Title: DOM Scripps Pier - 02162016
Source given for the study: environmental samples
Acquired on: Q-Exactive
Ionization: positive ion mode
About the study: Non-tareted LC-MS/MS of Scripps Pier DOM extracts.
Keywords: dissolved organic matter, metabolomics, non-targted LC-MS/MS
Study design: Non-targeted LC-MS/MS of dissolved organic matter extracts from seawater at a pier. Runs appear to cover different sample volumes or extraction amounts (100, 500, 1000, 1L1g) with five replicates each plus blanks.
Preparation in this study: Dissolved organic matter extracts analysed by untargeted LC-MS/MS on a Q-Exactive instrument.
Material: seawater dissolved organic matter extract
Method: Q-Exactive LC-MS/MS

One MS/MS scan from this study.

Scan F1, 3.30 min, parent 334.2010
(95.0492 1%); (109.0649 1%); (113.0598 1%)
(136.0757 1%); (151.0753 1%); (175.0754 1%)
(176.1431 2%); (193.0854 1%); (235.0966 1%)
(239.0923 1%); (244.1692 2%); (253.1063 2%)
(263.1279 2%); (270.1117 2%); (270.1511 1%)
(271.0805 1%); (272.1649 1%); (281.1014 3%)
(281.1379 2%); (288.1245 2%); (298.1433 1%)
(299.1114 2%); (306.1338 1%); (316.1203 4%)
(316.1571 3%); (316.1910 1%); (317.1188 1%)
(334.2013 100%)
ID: Ion formula probably C19H28NO4+. This scan alone may not settle the call.
